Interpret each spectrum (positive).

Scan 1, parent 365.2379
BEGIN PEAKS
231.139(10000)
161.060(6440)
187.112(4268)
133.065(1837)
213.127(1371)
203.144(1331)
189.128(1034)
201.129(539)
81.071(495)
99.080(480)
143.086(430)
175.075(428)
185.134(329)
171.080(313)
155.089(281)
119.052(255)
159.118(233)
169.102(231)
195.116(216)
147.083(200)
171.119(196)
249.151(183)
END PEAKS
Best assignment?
Tentative formulas, best first: C21H34ClN2O+ (score 0.08, explains 93%). Elutes at 9.3 min.

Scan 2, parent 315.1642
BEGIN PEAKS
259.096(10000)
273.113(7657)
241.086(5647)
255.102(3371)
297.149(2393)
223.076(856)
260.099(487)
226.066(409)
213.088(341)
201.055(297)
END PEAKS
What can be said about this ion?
Tentatively C=CC(C)(C)c1cc2cc3c(cc2oc1=O)OC(C(C)(C)O)C3 (C19H22O4, [M+H]+). Class: Coumarins and derivatives. Confidence 0.56. Elutes at 9.3 min.
Peak formulas, by exact mass: 241.086 = C15H13O3+ (loss of C4H10O); 255.102 = C16H15O3+ (loss of C3H8O); 259.096 = C15H15O4+ (loss of C4H8); 273.113 = C16H17O4+ (loss of C3H6); 297.149 = C19H21O3+ (loss of H2O)
Structure candidates for C19H22O4 [M+H]+, most likely first: 0.56 C=CC(C)(C)c1cc2cc3c(cc2oc1=O)OC(C(C)(C)O)C3; 0.05 C=CC(C)(C)c1cc2ccc3c(c2oc1=O)CC(C(C)(C)O)O3; 0.39 something else

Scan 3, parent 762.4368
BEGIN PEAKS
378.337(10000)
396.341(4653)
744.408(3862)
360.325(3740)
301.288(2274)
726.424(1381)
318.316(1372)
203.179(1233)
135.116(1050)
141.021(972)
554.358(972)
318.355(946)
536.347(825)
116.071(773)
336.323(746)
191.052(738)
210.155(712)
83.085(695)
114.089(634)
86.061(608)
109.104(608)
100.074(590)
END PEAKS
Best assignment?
Fragments with one fitting formula: 116.071 C5H10NO2+, 86.061 C4H8NO+, 83.085 C6H11+. Elutes at 9.3 min.

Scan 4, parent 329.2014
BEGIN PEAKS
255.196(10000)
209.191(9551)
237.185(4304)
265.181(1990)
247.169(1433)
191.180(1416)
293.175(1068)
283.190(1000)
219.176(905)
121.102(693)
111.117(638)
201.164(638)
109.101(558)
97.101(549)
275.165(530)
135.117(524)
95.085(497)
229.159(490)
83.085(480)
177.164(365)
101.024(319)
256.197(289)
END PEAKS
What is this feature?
Fragments with one fitting formula: 135.117 C10H15+, 121.102 C9H13+, 111.117 C8H15+, 109.101 C8H13+, 97.101 C7H13+. Elutes at 9.4 min.

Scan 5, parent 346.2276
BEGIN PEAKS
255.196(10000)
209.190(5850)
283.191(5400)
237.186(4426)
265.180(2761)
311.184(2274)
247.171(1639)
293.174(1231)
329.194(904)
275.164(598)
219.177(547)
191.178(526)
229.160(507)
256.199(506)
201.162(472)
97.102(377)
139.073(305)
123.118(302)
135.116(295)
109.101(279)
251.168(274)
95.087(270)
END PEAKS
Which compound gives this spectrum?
[M+NH4]+ of C17H28O6; a weak lead is CCCCCCCCCCC(C(=O)O)C1(C(=O)O)CCC(=O)O1 or something close to it. Class: Carboxylic acids and derivatives. Confidence 0.58. Elutes at 9.4 min.
Peak formulas, by exact mass: 209.190 = C14H25O+; 229.160 = C16H21O+; 237.186 = C15H25O2+; 247.171 = C16H23O2+ (loss of CH9NO4); 255.196 = C15H27O3+ (loss of C2H5NO3); 265.180 = C16H25O3+ (loss of CH7NO3); 275.164 = C17H23O3+ (loss of H9NO3); 283.191 = C16H27O4+ (loss of CH5NO2); 293.174 = C17H25O4+ (loss of 2 H2O + NH3); 311.184 = C17H27O5+ (loss of H2O + NH3)
Structure candidates for C17H28O6 [M+NH4]+, most likely first: 0.43 CCCCCCCCCCC(C(=O)O)C1(C(=O)O)CCC(=O)O1; 0.09 2-decyl-3-(4-oxooxetan-2-yl)butanedioic acid, CCCCCCCCCCC(C(=O)O)C(C(=O)O)C1CC(=O)O1; 0.03 2-hydroxy-2-(3-oxotetradec-1-en-4-yl)propanedioic acid, C=CC(=O)C(CCCCCCCCCC)C(O)(C(=O)O)C(=O)O; 0.45 something else

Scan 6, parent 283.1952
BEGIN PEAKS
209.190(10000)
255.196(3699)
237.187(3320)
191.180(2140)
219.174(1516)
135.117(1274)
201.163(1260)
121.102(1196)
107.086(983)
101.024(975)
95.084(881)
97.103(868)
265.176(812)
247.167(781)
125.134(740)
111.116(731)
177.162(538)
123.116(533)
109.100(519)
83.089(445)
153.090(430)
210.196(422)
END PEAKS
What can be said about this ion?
Mass differences fit CH2O2 to 237.187. Fragments with one fitting formula: 135.117 C10H15+, 125.134 C9H17+, 121.102 C9H13+, 111.116 C8H15+, 107.086 C8H11+. Elutes at 9.4 min.

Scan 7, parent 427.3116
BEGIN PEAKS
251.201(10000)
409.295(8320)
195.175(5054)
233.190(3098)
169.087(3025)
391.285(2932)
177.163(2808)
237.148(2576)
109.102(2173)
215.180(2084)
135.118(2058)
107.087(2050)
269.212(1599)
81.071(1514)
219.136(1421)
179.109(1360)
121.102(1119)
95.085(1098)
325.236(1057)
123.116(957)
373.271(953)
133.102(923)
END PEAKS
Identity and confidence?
Ion formula probably C24H43O6+. This scan alone may not settle the call. Confidence 0.68. Elutes at 9.4 min.
Peak formulas, by exact mass: 81.071 = C6H9+; 95.085 = C7H11+; 107.087 = C8H11+; 109.102 = C8H13+; 121.102 = C9H13+; 123.116 = C9H15+; 133.102 = C10H13+; 135.118 = C10H15+; 169.087 = C9H13O3+; 195.175 = C13H23O+; 215.180 = C16H23+; 233.190 = C16H25O+; 237.148 = C14H21O3+; 251.201 = C16H27O2+; 269.212 = C16H29O3+; 325.236 = C19H33O4+; 391.285 = C24H39O4+ (loss of 2 H2O); 409.295 = C24H41O5+ (loss of H2O)

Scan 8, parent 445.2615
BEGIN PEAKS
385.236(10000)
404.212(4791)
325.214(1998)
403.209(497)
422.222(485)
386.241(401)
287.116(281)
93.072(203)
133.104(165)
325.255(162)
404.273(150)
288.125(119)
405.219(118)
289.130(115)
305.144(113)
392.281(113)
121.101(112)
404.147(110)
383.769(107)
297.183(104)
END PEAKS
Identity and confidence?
Likely formula C24H38O6 ([M+Na]+, ion C24H38NaO6+). This scan alone may not settle the call. Confidence 0.78. Elutes at 9.5 min.
Peak formulas, by exact mass: 325.214 = C20H30NaO2+; 385.236 = C22H34NaO4+ (loss of C2H4O2); 403.209 = C21H32NaO6+ (loss of C3H6)

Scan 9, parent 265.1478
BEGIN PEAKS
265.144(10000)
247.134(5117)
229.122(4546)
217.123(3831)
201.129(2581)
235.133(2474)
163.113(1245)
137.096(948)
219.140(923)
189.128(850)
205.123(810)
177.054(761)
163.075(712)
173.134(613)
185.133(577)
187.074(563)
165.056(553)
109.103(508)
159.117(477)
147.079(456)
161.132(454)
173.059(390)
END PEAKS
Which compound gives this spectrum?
Likely formula C15H20O4 ([M+H]+, ion C15H21O4+). Confidence 0.71. Elutes at 9.5 min.
Peak formulas, by exact mass: 137.096 = C9H13O+; 159.117 = C12H15+; 161.132 = C12H17+; 163.075 = C10H11O2+; 163.113 = C11H15O+; 165.056 = C9H9O3+; 173.134 = C13H17+ (loss of C2H4O4); 177.054 = C10H9O3+ (loss of C5H12O); 185.133 = C14H17+ (loss of CH4O4); 187.074 = C12H11O2+ (loss of C3H10O2); 189.128 = C13H17O+ (loss of C2H4O3); 201.129 = C14H17O+ (loss of CH2O2 + H2O); 205.123 = C13H17O2+ (loss of C2H4O2); 217.123 = C14H17O2+ (loss of CH4O2); 219.140 = C14H19O2+ (loss of CH2O2); 229.122 = C15H17O2+ (loss of 2 H2O); 235.133 = C14H19O3+ (loss of CH2O); 247.134 = C15H19O3+ (loss of H2O); 265.144 = C15H21O4+ precursor

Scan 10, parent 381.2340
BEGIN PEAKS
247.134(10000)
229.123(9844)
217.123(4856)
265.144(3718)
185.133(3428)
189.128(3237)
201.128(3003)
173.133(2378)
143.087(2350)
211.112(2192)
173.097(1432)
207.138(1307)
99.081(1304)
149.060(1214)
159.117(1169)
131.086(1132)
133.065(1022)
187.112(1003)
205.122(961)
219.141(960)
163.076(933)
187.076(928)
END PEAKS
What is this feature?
Fragments with one fitting formula: 159.117 C12H15+, 143.087 C11H11+, 131.086 C10H11+. Elutes at 9.5 min.

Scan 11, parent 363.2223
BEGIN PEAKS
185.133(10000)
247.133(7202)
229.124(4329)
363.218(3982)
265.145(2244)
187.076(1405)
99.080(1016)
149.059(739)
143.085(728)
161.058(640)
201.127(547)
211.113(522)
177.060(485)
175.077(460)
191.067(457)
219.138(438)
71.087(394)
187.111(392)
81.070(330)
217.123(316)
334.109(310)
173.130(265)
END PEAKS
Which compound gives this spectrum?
Ion formula probably C21H31O5+. Confidence 0.80. Elutes at 9.5 min.
Peak formulas, by exact mass: 99.080 = C6H11O+; 149.059 = C9H9O2+; 185.133 = C14H17+; 187.076 = C12H11O2+; 201.127 = C14H17O+; 219.138 = C14H19O2+; 229.124 = C15H17O2+; 247.133 = C15H19O3+; 265.145 = C15H21O4+ (loss of C6H10O); 363.218 = C21H31O5+ precursor

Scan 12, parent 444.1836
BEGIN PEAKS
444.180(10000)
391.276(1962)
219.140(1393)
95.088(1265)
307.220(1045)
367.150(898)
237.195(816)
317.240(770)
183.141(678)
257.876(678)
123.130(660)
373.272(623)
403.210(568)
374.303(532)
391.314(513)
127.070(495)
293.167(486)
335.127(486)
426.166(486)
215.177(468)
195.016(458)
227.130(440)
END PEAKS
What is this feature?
Ion formula probably C26H23N5NaO+. This ion alone may not settle the call. Elutes at 9.6 min.

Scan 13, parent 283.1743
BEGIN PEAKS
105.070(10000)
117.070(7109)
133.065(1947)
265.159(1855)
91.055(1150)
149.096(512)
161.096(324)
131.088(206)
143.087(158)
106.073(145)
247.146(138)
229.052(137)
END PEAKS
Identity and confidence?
Fragments with one fitting formula: 105.070 C8H9+, 91.055 C7H7+. Tentative formulas, best first: C16H27O2S+ (score 0.33, explains 74%). Elutes at 9.6 min.

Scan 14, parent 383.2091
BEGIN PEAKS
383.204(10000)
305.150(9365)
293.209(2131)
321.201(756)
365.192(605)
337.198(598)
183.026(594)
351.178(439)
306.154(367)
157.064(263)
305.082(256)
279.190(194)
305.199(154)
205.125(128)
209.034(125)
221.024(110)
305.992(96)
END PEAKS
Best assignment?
Ion formula probably C18H32NaO7+. This ion alone may not settle the call. Elutes at 9.6 min.

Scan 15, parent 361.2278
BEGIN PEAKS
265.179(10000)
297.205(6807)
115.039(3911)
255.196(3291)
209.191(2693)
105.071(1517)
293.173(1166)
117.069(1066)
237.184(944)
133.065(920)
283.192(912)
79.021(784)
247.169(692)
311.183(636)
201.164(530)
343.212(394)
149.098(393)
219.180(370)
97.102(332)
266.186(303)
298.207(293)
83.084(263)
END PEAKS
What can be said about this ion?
Fragments with one fitting formula: 115.039 C5H7O3+, 105.071 C8H9+. Elutes at 9.7 min.

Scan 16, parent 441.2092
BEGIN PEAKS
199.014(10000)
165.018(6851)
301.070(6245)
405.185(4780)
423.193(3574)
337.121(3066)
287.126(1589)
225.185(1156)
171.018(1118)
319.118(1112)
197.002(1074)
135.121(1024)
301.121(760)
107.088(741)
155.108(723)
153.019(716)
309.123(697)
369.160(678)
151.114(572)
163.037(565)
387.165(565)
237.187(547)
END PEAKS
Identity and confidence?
Likely formula C23H33ClO6 ([M+H]+, ion C23H34ClO6+). This scan alone may not settle the call. Confidence 0.76. Elutes at 9.8 min.
Peak formulas, by exact mass: 153.019 = C7H5O4+; 155.108 = C9H15O2+; 165.018 = C8H5O4+; 225.185 = C14H25O2+; 237.187 = C15H25O2+; 287.126 = C11H24ClO6+; 301.121 = C15H22ClO4+; 337.121 = C18H22ClO4+; 369.160 = C23H26ClO2+ (loss of H8O4); 405.185 = C23H30ClO4+ (loss of 2 H2O); 423.193 = C23H32ClO5+ (loss of H2O)

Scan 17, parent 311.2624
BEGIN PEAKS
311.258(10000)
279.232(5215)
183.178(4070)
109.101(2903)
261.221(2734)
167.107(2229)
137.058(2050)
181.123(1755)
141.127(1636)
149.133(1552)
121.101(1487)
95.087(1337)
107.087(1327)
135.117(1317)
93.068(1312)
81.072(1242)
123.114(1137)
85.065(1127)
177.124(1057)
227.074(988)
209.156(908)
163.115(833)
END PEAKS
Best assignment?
Fragments with one fitting formula: 95.087 C7H11+. Elutes at 9.9 min.

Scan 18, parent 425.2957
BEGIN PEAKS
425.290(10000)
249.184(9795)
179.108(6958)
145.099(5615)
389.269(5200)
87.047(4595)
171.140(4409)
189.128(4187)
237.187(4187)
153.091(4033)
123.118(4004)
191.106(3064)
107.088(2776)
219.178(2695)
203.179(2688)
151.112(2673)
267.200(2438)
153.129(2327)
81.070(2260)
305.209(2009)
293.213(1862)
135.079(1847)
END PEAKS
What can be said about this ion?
Ion formula probably C24H41O6+. This scan alone may not settle the call. Confidence 0.75. Elutes at 10.0 min.
Peak formulas, by exact mass: 81.070 = C6H9+; 123.118 = C9H15+; 151.112 = C10H15O+; 153.091 = C9H13O2+; 153.129 = C10H17O+; 171.140 = C10H19O2+; 179.108 = C11H15O2+; 189.128 = C13H17O+; 191.106 = C12H15O2+; 203.179 = C15H23+; 237.187 = C15H25O2+; 249.184 = C16H25O2+; 293.213 = C18H29O3+; 389.269 = C24H37O4+ (loss of 2 H2O); 425.290 = C24H41O6+ precursor

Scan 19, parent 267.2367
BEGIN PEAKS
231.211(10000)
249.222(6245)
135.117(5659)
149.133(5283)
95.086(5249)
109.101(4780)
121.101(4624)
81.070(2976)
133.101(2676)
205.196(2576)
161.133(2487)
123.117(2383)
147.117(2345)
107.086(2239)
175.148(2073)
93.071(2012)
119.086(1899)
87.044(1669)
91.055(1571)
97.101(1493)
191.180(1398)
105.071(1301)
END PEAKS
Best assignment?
No confident match or formula. Elutes at 10.2 min.

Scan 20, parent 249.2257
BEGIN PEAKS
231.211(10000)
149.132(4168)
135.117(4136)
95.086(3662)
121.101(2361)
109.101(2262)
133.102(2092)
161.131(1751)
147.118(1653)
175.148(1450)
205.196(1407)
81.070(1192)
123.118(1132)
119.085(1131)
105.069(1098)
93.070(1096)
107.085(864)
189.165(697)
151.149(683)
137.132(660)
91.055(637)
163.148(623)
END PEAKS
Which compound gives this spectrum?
No annotation. Elutes at 10.2 min.

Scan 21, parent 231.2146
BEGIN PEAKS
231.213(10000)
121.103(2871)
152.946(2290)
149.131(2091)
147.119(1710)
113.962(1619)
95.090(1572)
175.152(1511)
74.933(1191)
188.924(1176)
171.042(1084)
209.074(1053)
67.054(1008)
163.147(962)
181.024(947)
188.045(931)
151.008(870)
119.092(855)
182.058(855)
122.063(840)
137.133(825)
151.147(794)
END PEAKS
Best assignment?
Mass differences fit C4H8 to 175.152. Elutes at 10.2 min.

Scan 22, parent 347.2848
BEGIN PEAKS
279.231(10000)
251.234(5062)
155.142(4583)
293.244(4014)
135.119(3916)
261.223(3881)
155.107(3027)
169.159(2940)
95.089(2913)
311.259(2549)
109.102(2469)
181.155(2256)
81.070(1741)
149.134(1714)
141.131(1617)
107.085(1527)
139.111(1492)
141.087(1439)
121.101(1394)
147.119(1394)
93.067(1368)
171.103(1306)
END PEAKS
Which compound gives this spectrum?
Fragments with one fitting formula: 121.101 C9H13+, 109.102 C8H13+, 81.070 C6H9+. Elutes at 10.3 min.

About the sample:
Instrument: Maxis II HD Bruker q-TOF
Preparation in this study: Natural product library plate 15 injected at 5 or 10 uL; Bruker Maxis II HD q-TOF, data-dependent MS/MS with varied filtering windows.
Method: filtering window 1 Da
Material: NIH natural products library plate 15
Study: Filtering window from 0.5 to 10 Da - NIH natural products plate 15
